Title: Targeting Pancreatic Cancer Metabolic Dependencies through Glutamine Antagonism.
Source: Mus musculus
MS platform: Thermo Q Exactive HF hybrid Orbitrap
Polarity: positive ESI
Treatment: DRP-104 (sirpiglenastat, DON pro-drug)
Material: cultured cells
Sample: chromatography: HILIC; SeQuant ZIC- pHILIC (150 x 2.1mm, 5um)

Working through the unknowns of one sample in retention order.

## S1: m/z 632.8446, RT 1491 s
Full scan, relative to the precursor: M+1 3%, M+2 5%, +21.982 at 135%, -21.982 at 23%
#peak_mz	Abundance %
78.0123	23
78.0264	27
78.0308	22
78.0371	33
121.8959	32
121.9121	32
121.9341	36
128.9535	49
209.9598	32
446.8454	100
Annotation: Likely inorganic or metal-containing ion. Confidence 0.65.

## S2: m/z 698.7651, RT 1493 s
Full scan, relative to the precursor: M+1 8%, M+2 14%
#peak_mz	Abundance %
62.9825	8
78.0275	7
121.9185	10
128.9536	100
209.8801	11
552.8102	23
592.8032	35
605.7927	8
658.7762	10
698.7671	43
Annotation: Likely inorganic or metal-containing ion. Confidence 0.80.

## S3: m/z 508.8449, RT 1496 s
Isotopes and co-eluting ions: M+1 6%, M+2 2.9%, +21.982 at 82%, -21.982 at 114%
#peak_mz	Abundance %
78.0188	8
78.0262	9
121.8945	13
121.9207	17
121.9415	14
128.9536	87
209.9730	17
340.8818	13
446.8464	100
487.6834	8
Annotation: Likely inorganic or metal-containing ion. Confidence 0.80.

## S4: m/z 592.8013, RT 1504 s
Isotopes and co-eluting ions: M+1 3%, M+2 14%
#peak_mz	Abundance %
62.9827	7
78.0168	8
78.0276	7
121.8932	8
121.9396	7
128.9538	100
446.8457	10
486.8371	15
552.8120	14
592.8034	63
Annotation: Likely inorganic or metal-containing ion. Confidence 0.80.

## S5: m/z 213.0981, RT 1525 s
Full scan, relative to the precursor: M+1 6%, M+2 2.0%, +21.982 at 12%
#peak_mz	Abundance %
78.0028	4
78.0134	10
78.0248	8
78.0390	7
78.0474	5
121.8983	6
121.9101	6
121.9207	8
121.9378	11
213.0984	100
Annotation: No confident formula. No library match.

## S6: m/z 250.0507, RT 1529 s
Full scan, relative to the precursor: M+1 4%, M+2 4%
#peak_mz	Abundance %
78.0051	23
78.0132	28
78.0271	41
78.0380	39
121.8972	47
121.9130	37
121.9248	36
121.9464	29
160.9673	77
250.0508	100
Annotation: Likely inorganic or metal-containing ion. A better scan would help confirm this. Confidence 0.78.

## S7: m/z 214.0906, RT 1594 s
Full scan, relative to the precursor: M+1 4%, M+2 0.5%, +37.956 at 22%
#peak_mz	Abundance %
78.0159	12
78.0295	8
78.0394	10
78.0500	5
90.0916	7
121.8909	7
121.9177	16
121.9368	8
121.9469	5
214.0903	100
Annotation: No confident formula. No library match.

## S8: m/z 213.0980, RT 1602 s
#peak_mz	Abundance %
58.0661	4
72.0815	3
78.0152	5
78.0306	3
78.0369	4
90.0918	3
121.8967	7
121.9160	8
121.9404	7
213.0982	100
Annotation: No confident formula. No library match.

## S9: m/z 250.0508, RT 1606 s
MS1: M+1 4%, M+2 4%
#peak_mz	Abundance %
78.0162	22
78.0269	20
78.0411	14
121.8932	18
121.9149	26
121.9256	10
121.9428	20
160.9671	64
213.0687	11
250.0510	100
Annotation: Likely inorganic or metal-containing ion. Confidence 0.80.

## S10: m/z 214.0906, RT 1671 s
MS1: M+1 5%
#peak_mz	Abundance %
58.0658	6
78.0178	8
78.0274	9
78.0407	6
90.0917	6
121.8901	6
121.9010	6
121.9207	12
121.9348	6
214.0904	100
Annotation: No confident formula. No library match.

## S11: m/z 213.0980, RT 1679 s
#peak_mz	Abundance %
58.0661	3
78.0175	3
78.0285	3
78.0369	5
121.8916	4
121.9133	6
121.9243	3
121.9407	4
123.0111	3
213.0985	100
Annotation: No confident formula. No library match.

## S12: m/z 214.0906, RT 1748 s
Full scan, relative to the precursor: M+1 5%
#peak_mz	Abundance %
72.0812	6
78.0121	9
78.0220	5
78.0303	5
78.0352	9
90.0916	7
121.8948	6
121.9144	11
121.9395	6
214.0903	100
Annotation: No confident formula. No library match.

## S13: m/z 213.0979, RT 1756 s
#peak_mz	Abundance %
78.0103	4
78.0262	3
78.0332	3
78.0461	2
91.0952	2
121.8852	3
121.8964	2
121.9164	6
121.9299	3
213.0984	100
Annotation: No confident formula. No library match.
